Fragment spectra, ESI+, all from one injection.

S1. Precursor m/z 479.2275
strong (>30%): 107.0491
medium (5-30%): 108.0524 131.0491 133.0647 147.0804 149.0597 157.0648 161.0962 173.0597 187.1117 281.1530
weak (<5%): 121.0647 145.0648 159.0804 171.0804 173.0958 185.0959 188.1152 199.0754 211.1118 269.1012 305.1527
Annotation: Tentatively OCC1OC(OC(CCc2ccc(O)cc2)CC(O)CCc2ccc(O)cc2)C(O)C(O)C1O or a related isomer (C25H34O9, [M+H]+). Eluted at 2.2 min.
Assigned peaks: 281.1530: C19H21O2+ (loss of C6H14O7); 187.1117: C13H15O+; 173.0597: C11H9O2+; 161.0962: C11H13O+; 157.0648: C11H9O+; 149.0597: C9H9O2+; 147.0804: C10H11O+; 145.0648: C10H9O+; 133.0647: C9H9O+; 131.0491: C9H7O+; 107.0491: C7H7O+
Ranked candidates for C25H34O9 [M+H]+: OCC1OC(OC(CCc2ccc(O)cc2)CC(O)CCc2ccc(O)cc2)C(O)C(O)C1O, p=0.60; OCC1OC(OC(CCCCc2ccc(O)c(O)c2)CCc2ccc(O)cc2)C(O)C(O)C1O, p=0.05; none of these, p=0.35

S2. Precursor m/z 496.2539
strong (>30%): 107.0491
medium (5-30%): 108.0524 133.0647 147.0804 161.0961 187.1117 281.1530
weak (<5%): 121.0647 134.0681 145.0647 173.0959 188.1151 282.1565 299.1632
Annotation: Tentatively OCC1OC(OC(CCc2ccc(O)cc2)CC(O)CCc2ccc(O)cc2)C(O)C(O)C1O or a related isomer (C25H34O9, [M+NH4]+). Eluted at 2.2 min.
Assigned peaks: 187.1117: C13H15O+; 161.0961: C11H13O+; 147.0804: C10H11O+; 133.0647: C9H9O+; 107.0491: C7H7O+
Ranked candidates for C25H34O9 [M+NH4]+: OCC1OC(OC(CCc2ccc(O)cc2)CC(O)CCc2ccc(O)cc2)C(O)C(O)C1O, p=0.52; OCC1OC(OC(CCc2ccc(O)cc2)C(O)CCCc2ccc(O)cc2)C(O)C(O)C1O, p=0.06; none of these, p=0.42

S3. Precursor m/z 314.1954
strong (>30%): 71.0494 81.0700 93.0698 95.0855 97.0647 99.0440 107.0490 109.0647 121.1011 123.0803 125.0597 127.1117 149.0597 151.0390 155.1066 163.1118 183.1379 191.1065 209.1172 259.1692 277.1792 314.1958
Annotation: C16H28NO5+; most likely C16H24O5 as [M+NH4]+. No structure assigned. Eluted at 2.3 min.
Assigned peaks: 314.1958: C16H28NO5+ (precursor); 209.1172: C12H17O3+ (loss of C4H11NO2); 183.1379: C11H19O2+ (loss of C5H9NO3); 163.1118: C11H15O+ (loss of C5H13NO4); 155.1066: C9H15O2+ (loss of C7H13NO3); 151.0390: C8H7O3+ (loss of C8H21NO2); 149.0597: C9H9O2+ (loss of C7H19NO3); 127.1117: C8H15O+ (loss of C8H13NO4); 125.0597: C7H9O2+ (loss of C9H19NO3); 109.0647: C7H9O+; 107.0490: C7H7O+; 99.0440: C5H7O2+; 97.0647: C6H9O+; 95.0855: C7H11+; 93.0698: C7H9+; 81.0700: C6H9+; 71.0494: C4H7O+

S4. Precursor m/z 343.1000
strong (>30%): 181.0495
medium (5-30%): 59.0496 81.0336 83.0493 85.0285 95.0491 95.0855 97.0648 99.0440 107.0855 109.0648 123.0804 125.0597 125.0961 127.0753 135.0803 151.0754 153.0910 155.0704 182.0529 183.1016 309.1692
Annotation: Tentatively COc1cc(C(=O)OCC2OC(O)C(O)C(O)C2O)cc(OC)c1O or a related isomer (C15H20O10, [M+H-H2O]+). This scan alone may not settle the call. Eluted at 2.3 min.
Assigned peaks: 183.1016: C10H15O3+ (loss of C5H4O6); 181.0495: C9H9O4+ (loss of C6H10O5); 155.0704: C8H11O3+ (loss of C7H8O6); 153.0910: C9H13O2+ (loss of C6H6O7); 151.0754: C9H11O2+ (loss of C6H8O7); 127.0753: C7H11O2+; 125.0597: C7H9O2+; 109.0648: C7H9O+; 107.0855: C8H11+; 99.0440: C5H7O2+; 97.0648: C6H9O+; 95.0855: C7H11+; 95.0491: C6H7O+; 85.0285: C4H5O2+; 83.0493: C5H7O+; 81.0336: C5H5O+; 59.0496: C3H7O+
Ranked candidates for C15H20O10 [M+H-H2O]+: COc1cc(C(=O)OCC2OC(O)C(O)C(O)C2O)cc(OC)c1O, p=0.55; Benzoic acid + 1O, 2MeO, O-Hex, COc1cc(C(=O)OC2OC(CO)C(O)C(O)C2O)cc(OC)c1O, p=0.04; none of these, p=0.41

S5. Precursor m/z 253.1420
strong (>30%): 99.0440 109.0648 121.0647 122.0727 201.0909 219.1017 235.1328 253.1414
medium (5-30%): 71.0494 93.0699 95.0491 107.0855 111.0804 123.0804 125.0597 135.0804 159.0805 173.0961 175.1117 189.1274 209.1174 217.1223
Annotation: Precursor loses H2O to 235.1328, C6H10O4 to 107.0855. Formula candidates: C14H21O4+ (score 0.88, explains 100%). If right, neutral C14H20O4, [M+H]+. Assuming C14H21O4+: assigned ions: 235.1328 C14H19O3+, 219.1017 C13H15O3+, 217.1223 C14H17O2+, 209.1174 C12H17O3+, 201.0909 C13H13O2+, 189.1274 C13H17O+, 175.1117 C12H15O+, 173.0961 C12H13O+, 159.0805 C11H11O+, 125.0597 C7H9O2+, 121.0647 C8H9O+, 111.0804 C7H11O+, 109.0648 C7H9O+, 107.0855 C8H11+, 99.0440 C5H7O2+, 95.0491 C6H7O+, 93.0699 C7H9+, 71.0494 C4H7O+. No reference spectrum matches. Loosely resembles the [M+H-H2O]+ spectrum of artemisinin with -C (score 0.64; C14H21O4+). Eluted at 2.3 min.

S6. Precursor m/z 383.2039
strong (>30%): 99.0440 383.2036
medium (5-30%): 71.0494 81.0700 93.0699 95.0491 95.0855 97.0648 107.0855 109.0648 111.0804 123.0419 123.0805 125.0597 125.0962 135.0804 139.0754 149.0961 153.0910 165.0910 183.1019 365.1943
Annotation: Precursor loses H2O to 365.1943. Formula candidates: C20H31O7+ (score 0.60, explains 100%); C18H32NaO7+ (score 0.19, explains 100%). Assuming C20H31O7+: assigned ions: 365.1943 C20H29O6+, 183.1019 C10H15O3+, 165.0910 C10H13O2+, 153.0910 C9H13O2+, 139.0754 C8H11O2+, 125.0597 C7H9O2+, 111.0804 C7H11O+, 109.0648 C7H9O+, 107.0855 C8H11+, 99.0440 C5H7O2+, 97.0648 C6H9O+, 95.0855 C7H11+, 95.0491 C6H7O+, 93.0699 C7H9+, 81.0700 C6H9+, 71.0494 C4H7O+. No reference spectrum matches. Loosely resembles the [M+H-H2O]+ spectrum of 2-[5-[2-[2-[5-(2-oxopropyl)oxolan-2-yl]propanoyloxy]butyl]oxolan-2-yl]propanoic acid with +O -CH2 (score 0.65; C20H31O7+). Eluted at 2.3 min.

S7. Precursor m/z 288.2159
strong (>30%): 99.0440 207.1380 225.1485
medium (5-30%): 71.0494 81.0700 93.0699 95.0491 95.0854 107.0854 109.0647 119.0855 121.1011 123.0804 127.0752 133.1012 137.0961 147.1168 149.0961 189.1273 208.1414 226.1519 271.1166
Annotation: C15H30NO4+; most likely C15H26O4 as [M+NH4]+. No structure assigned. Eluted at 2.3 min.
Assigned peaks: 225.1485: C13H21O3+ (loss of C2H9NO); 207.1380: C13H19O2+ (loss of C2H11NO2); 189.1273: C13H17O+ (loss of C2H13NO3); 147.1168: C11H15+ (loss of C4H15NO4); 137.0961: C9H13O+ (loss of C6H17NO3); 127.0752: C7H11O2+ (loss of C8H19NO2); 119.0855: C9H11+ (loss of C6H19NO4); 109.0647: C7H9O+ (loss of C8H21NO3); 107.0854: C8H11+ (loss of C7H19NO4); 99.0440: C5H7O2+ (loss of C10H23NO2); 95.0854: C7H11+ (loss of C8H19NO4); 95.0491: C6H7O+ (loss of C9H23NO3); 93.0699: C7H9+ (loss of C8H21NO4); 81.0700: C6H9+; 71.0494: C4H7O+

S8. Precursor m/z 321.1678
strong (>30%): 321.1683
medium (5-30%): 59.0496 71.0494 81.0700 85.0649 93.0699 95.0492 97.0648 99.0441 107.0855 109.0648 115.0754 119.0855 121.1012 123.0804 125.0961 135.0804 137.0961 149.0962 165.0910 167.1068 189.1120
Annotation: Best ion formula, uncertain: C18H25O5+. May be an in-source fragment. Eluted at 2.3 min.
Assigned peaks: 321.1683: C18H25O5+ (precursor); 189.1120: C9H17O4+ (loss of C9H8O); 167.1068: C10H15O2+ (loss of C8H10O3); 165.0910: C10H13O2+ (loss of C8H12O3); 137.0961: C9H13O+ (loss of C9H12O4); 119.0855: C9H11+; 115.0754: C6H11O2+; 109.0648: C7H9O+; 107.0855: C8H11+; 99.0441: C5H7O2+; 97.0648: C6H9O+; 95.0492: C6H7O+; 93.0699: C7H9+; 85.0649: C5H9O+; 81.0700: C6H9+; 71.0494: C4H7O+; 59.0496: C3H7O+

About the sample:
Source: Homo sapiens
Instrument: Q Exactive
Run details: time: day 1; method: C18 reverse phase, positive ESI, Q Exactive; extract: ethanol-water (9:1); material: oral cavity swab
Repository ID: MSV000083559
